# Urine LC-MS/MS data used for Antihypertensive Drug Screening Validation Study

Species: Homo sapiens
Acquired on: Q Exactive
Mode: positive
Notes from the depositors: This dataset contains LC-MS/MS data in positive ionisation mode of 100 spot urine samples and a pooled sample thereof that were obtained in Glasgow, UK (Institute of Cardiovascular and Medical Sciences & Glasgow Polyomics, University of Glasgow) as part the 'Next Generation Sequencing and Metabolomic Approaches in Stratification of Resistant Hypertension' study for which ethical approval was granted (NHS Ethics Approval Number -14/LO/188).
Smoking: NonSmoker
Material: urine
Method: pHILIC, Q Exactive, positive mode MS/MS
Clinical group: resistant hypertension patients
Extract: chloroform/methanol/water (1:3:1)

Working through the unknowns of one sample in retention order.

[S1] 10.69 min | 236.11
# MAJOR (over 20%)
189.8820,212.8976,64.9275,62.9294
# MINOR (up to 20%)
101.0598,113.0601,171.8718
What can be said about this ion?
Likely inorganic or metal-containing ion. Confidence 0.80.

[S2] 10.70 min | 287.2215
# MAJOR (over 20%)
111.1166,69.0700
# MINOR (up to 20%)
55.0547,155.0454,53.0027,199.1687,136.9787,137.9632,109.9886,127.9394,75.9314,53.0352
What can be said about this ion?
Fragments with one fitting formula: 111.1166 C8H15+, 69.0700 C5H9+, 55.0547 C4H7+.

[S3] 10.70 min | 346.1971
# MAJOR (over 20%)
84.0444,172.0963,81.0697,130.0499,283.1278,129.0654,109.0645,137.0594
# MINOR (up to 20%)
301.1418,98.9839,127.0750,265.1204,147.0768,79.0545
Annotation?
Fragments with one fitting formula: 172.0963 C8H14NO3+, 147.0768 C5H11N2O3+, 130.0499 C5H8NO3+, 129.0654 C5H9N2O2+, 127.0750 C7H11O2+, 109.0645 C7H9O+, 84.0444 C4H6NO+, 81.0697 C6H9+, 79.0545 C6H7+. Possible markers: 84.0444 (glutamate or glutamine fragment).

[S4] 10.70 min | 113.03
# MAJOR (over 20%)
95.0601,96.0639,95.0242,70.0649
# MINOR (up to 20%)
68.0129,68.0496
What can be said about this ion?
Fragments with one fitting formula: 68.0496 C4H6N+.

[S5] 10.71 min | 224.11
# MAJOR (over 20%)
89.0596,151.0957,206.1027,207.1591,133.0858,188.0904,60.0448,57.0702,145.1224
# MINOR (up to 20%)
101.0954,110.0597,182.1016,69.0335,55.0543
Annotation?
Fragments with one fitting formula: 110.0597 C6H8NO+, 69.0335 C4H5O+, 60.0448 C2H6NO+, 57.0702 C4H9+, 55.0543 C4H7+.

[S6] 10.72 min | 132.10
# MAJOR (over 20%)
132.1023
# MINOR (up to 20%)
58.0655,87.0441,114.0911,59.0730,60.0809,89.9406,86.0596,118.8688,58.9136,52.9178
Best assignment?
Fragments with one fitting formula: 114.0911 C6H12NO+, 87.0441 C4H7O2+, 86.0596 C4H8NO+, 60.0809 C3H10N+, 58.0655 C3H8N+.

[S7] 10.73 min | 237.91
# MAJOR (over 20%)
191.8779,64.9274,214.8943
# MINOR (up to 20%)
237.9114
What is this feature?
Likely inorganic or metal-containing ion. Confidence 0.80.

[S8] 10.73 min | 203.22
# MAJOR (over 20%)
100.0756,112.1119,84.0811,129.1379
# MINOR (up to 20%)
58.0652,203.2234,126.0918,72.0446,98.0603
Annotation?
Unknown.
